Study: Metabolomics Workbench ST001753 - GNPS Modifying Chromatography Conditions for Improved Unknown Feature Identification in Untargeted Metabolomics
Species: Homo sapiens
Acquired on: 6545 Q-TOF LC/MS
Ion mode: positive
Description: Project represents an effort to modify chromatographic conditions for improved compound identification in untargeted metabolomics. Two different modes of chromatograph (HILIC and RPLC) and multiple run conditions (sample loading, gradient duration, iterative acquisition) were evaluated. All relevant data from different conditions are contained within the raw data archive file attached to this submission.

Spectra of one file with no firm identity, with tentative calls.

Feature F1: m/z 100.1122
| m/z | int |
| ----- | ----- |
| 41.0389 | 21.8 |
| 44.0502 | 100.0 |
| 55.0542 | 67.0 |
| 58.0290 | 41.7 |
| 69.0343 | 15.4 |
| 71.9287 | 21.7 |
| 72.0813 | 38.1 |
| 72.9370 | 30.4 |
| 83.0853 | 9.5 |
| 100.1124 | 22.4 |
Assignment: Precursor loses C2H4 to 72.0813, C2H7N to 55.0542, C4H8 to 44.0502, C3H9N to 41.0389. Best ion formula, uncertain: C6H14N+. The call may need more than this one scan. (p = 0.84).
Possible structures for C6H13N [M+H]+ (probability): CC1CCCCN1: 0.09 | Cyclohexylamine, NC1CCCCC1: 0.05 | something else: 0.86

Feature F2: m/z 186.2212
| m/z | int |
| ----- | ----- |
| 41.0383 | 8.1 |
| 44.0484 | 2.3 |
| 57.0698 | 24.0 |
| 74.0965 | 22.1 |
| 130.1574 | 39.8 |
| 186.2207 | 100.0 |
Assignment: Precursor loses C4H8 to 130.1574. Fragment formulas: 74.0965 C4H12N+, 57.0698 C4H9+, 41.0383 C3H5+. The ion is C12H28N+. Class: Organonitrogen compounds. (p = 1.00)

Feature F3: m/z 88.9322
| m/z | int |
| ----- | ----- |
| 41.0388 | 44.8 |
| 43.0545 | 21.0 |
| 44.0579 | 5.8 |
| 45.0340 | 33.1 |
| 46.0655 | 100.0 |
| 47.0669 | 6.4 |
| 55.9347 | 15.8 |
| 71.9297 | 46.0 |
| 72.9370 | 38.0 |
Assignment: Probably not a sample metabolite as such: iron adduct ion, FeHO2+. (p = 0.97)

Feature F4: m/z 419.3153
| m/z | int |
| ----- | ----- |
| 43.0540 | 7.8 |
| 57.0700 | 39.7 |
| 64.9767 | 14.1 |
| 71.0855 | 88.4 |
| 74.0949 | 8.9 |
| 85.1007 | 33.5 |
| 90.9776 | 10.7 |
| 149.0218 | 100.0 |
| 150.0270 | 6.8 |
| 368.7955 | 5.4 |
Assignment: Best ion formula, uncertain: C26H43O4+. The call may need more than this one scan. (p = 0.79)

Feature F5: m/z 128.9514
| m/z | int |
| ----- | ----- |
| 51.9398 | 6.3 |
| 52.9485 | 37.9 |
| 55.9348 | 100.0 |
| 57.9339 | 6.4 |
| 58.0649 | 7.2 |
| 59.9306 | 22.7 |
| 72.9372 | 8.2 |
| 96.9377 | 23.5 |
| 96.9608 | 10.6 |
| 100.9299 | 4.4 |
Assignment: Reads as inorganic or metal-containing ion. (p = 0.80)

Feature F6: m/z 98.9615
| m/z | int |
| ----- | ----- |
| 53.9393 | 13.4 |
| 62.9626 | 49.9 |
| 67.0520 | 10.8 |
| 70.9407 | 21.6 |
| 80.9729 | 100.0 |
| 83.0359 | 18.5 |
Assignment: Reads as inorganic or metal-containing ion. (p = 0.80)

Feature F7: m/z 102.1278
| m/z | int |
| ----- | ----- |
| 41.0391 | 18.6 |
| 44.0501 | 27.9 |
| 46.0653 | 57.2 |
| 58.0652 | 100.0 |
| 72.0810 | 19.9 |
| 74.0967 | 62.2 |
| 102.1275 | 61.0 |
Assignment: Precursor loses C2H4 to 74.0967, C4H8 to 46.0653. Likely Triethylamine, CCN(CC)CC (C6H15N, [M+H]+). Class: Organonitrogen compounds. (p = 0.80).
Possible structures for C6H15N [M+H]+ (probability): Triethylamine, CCN(CC)CC: 0.80 | something else: 0.20

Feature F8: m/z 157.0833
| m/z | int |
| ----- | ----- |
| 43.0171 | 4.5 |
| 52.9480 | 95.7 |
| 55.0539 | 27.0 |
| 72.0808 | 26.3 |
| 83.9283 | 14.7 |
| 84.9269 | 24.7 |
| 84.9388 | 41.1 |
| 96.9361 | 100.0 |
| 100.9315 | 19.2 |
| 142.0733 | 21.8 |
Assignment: No confident match or formula.

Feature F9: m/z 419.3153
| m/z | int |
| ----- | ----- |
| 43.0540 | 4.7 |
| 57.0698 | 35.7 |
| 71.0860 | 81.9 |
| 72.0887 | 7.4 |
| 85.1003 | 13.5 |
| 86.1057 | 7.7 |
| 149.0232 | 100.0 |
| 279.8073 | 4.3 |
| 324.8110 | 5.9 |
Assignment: Small ions: 71.0860 C5H11+, 57.0698 C4H9+. Candidate ion formulas, none certain: C26H43O4+ 0.73. The first would be C26H42O4 as [M+H]+. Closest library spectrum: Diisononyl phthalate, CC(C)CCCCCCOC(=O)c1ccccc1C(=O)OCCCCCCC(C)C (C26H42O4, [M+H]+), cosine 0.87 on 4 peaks; too weak to name it.

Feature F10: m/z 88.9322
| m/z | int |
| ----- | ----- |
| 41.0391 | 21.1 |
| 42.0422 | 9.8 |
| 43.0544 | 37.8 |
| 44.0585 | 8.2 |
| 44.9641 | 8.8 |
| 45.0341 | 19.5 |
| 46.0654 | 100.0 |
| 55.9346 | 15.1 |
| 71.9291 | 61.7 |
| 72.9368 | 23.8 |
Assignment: Probably not a sample metabolite as such: iron adduct ion, FeHO2+. (p = 0.97)

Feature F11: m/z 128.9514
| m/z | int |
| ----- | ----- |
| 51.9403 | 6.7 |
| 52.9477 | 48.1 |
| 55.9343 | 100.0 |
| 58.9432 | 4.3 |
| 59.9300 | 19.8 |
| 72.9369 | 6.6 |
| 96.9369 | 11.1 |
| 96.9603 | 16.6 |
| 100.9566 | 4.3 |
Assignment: Reads as inorganic or metal-containing ion. (p = 0.80)

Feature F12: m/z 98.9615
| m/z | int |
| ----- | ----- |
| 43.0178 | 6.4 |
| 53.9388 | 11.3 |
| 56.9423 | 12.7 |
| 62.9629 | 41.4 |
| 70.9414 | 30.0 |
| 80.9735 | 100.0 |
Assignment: Reads as inorganic or metal-containing ion. (p = 0.80)

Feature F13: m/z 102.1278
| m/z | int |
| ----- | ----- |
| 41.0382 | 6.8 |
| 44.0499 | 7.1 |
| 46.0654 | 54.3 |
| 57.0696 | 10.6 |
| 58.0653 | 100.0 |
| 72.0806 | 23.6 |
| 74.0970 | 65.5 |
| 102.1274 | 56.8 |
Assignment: Precursor loses C2H4 to 74.0970, C2H7N to 57.0696, C4H8 to 46.0654. Assigned ions: 74.0970 C4H12N+, 72.0806 C4H10N+, 58.0653 C3H8N+, 46.0654 C2H8N+. Likely Triethylamine, CCN(CC)CC (C6H15N, [M+H]+). Class: Organonitrogen compounds. (p = 0.80).
Possible structures for C6H15N [M+H]+ (probability): Triethylamine, CCN(CC)CC: 0.80 | something else: 0.20

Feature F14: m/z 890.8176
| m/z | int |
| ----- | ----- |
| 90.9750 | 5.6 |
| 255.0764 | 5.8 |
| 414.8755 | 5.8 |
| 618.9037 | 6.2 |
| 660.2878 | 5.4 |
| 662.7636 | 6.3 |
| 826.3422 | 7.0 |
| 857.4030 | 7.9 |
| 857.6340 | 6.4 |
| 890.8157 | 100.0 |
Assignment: Best ion formula, uncertain: C56H108NO6+.

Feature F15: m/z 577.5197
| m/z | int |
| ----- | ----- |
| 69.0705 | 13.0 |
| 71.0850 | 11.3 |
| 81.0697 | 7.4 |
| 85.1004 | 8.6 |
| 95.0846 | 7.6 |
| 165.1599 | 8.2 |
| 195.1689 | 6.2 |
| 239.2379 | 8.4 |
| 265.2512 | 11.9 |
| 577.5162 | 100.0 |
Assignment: Peaks explained: 265.2512 C18H33O+, 71.0850 C5H11+, 69.0705 C5H9+. The ion is C37H69O4+.

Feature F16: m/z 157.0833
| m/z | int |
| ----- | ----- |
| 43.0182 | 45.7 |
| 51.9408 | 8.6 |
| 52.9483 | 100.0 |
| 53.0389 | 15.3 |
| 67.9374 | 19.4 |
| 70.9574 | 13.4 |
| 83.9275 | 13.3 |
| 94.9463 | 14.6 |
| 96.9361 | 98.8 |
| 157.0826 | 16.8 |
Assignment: Reads as inorganic or metal-containing ion. (p = 0.80)

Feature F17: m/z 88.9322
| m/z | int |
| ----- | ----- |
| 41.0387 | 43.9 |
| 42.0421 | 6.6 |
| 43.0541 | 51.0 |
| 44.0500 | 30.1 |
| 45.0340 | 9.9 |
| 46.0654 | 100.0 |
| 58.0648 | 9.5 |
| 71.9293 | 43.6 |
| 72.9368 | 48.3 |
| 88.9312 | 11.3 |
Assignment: Probably not a sample metabolite as such: iron adduct ion, FeHO2+. (p = 0.97)

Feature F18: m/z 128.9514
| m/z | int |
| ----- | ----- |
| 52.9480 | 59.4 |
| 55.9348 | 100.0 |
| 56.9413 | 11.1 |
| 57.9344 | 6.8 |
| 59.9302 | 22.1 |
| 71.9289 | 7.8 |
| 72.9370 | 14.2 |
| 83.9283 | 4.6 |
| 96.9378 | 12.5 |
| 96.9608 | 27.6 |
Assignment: Reads as inorganic or metal-containing ion. (p = 0.80)

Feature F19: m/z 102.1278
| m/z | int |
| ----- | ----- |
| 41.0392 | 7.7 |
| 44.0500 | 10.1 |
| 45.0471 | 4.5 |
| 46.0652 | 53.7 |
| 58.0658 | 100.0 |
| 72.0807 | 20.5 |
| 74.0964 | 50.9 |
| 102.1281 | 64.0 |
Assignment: Precursor loses C2H4 to 74.0964, C4H8 to 46.0652. Fragments: 58.0658 C3H8N+, 46.0652 C2H8N+. Likely Triethylamine, CCN(CC)CC (C6H15N, [M+H]+). Class: Organonitrogen compounds. (p = 0.80).
Possible structures for C6H15N [M+H]+ (probability): Triethylamine, CCN(CC)CC: 0.80 | something else: 0.20

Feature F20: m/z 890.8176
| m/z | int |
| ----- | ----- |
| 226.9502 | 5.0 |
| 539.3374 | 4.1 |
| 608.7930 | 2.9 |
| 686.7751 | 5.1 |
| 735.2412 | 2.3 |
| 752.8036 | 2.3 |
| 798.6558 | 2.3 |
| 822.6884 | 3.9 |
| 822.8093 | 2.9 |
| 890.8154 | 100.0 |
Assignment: Best ion formula, uncertain: C56H108NO6+.

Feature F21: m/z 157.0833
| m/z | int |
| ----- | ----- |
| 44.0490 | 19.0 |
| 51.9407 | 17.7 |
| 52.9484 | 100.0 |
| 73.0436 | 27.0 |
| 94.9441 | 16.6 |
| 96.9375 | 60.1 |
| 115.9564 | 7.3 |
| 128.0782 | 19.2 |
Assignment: Reads as inorganic or metal-containing ion. (p = 0.80)

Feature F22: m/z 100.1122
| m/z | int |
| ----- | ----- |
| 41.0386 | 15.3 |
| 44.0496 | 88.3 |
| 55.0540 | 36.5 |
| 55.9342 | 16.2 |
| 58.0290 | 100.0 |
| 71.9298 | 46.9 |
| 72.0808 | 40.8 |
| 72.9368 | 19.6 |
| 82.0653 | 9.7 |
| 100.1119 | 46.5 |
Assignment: Precursor loses C2H4 to 72.0808, C2H7N to 55.0540, C4H8 to 44.0496, C3H9N to 41.0386. Peaks explained: 72.0808 C4H10N+, 44.0496 C2H6N+. Ion C6H14N+, likely [M+H]+ of C6H13N; structure open.

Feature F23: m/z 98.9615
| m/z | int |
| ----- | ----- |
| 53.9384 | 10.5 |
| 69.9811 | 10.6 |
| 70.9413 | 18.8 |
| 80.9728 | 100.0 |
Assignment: Reads as inorganic or metal-containing ion. (p = 0.80)

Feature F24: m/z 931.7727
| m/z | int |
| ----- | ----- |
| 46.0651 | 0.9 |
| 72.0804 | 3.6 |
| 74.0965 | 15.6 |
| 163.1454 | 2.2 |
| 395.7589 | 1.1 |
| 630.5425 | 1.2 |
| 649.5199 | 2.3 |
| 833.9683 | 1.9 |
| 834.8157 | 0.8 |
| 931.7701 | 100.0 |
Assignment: Small ions: 74.0965 C4H12N+, 72.0804 C4H10N+, 46.0651 C2H8N+.

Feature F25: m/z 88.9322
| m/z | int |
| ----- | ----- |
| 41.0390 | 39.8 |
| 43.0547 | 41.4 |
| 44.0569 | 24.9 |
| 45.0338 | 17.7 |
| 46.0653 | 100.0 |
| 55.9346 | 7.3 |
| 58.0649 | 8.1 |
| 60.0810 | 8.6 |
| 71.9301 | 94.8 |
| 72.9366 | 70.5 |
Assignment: Probably not a sample metabolite as such: iron adduct ion, FeHO2+. (p = 0.97)

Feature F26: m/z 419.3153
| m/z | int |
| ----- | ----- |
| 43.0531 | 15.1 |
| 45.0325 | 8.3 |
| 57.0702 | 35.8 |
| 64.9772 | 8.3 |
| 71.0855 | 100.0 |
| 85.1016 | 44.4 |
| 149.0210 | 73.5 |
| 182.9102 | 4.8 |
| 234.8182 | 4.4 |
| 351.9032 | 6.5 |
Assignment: Best ion formula, uncertain: C26H43O4+. The call may need more than this one scan. (p = 0.75)

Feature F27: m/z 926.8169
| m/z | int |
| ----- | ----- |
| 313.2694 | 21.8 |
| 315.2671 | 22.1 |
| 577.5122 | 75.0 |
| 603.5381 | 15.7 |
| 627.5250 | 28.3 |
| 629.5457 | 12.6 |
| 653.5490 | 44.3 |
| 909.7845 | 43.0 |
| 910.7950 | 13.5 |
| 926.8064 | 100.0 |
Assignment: Unknown.

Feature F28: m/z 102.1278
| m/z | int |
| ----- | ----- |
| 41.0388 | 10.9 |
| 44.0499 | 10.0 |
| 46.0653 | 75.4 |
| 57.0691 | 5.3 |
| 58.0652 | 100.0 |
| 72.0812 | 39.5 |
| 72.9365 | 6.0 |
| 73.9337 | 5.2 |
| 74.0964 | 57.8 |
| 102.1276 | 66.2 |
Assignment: Precursor loses C2H4 to 74.0964, C4H8 to 46.0653. Peaks explained: 74.0964 C4H12N+, 72.0812 C4H10N+, 58.0652 C3H8N+, 46.0653 C2H8N+. Likely Triethylamine, CCN(CC)CC (C6H15N, [M+H]+). Class: Organonitrogen compounds. (p = 0.80).
Possible structures for C6H15N [M+H]+ (probability): Triethylamine, CCN(CC)CC: 0.80 | something else: 0.20

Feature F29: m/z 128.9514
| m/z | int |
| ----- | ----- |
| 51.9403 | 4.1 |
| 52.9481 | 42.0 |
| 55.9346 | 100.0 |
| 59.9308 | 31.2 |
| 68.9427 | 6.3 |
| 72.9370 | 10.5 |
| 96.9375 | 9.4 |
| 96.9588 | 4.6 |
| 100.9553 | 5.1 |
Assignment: Reads as inorganic or metal-containing ion. (p = 0.80)

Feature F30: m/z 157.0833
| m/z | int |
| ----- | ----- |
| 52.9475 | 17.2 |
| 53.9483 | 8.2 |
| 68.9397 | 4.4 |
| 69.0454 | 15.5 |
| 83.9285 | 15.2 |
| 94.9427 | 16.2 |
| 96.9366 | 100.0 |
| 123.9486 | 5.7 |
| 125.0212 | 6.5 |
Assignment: Reads as inorganic or metal-containing ion. (p = 0.80)

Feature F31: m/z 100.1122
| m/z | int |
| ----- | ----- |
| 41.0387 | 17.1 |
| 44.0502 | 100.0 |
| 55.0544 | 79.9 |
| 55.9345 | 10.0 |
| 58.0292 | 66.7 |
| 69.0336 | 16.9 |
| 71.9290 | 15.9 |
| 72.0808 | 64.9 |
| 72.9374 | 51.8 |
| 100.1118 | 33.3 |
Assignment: Precursor loses C2H4 to 72.0808, C2H7N to 55.0544, C4H8 to 44.0502, C3H9N to 41.0387. Best ion formula, uncertain: C6H14N+. The call may need more than this one scan. (p = 0.84).
Possible structures for C6H13N [M+H]+ (probability): CC1CCCCN1: 0.09 | Cyclohexylamine, NC1CCCCC1: 0.05 | something else: 0.86

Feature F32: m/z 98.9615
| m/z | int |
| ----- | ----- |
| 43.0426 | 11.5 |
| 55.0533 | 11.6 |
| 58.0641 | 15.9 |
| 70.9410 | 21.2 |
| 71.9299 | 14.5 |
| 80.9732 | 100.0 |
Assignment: Reads as inorganic or metal-containing ion. (p = 0.80)

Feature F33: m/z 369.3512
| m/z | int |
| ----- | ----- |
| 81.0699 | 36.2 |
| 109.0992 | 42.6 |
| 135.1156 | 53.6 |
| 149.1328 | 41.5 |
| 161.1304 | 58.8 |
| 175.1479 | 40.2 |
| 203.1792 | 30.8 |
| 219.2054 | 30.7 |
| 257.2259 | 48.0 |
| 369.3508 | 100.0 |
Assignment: Fragment formulas: 257.2259 C19H29+, 203.1792 C15H23+, 175.1479 C13H19+, 149.1328 C11H17+, 135.1156 C10H15+, 81.0699 C6H9+. The ion is C27H45+.

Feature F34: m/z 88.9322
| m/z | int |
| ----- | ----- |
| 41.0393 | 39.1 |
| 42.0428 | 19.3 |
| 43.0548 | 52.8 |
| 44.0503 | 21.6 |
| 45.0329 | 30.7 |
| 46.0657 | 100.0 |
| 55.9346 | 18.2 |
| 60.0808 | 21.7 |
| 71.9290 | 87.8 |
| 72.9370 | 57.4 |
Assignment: Probably not a sample metabolite as such: iron adduct ion, FeHO2+. (p = 0.97)
